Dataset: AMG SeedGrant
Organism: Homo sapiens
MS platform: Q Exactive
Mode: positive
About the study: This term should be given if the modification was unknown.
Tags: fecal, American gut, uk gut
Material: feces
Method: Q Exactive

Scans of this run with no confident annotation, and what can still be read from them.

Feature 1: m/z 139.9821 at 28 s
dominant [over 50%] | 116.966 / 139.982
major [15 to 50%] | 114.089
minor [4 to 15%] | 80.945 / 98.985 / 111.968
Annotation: Likely inorganic or metal-containing ion. (p = 0.65)

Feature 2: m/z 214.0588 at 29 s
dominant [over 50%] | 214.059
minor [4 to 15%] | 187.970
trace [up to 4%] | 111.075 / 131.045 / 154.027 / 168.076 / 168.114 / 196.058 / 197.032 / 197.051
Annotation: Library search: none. No confident formula.

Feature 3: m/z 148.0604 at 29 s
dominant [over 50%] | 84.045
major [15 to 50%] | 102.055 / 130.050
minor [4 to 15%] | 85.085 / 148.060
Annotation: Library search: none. No confident formula. Fragments with one fitting formula: 130.050 C5H8NO3+, 102.055 C4H8NO2+, 84.045 C4H6NO+.

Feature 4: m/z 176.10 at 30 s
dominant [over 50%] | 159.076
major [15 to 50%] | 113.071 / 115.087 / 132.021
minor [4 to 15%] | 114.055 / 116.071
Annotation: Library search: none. No confident formula. Fragments with one fitting formula: 115.087 C5H11N2O+.

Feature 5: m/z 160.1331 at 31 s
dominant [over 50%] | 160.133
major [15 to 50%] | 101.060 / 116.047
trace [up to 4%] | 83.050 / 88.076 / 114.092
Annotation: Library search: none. No confident formula. Fragments with one fitting formula: 114.092 C6H12NO+, 101.060 C5H9O2+, 88.076 C4H10NO+.

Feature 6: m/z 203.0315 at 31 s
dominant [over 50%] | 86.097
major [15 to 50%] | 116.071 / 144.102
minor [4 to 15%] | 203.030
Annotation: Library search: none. No confident formula.

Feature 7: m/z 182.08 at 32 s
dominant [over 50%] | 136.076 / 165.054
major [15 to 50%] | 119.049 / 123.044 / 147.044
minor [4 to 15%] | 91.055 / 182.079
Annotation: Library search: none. No confident formula. Fragments with one fitting formula: 136.076 C8H10NO+, 123.044 C7H7O2+, 91.055 C7H7+.

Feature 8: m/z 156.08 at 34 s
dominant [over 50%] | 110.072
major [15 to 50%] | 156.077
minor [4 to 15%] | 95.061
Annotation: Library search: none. No confident formula.
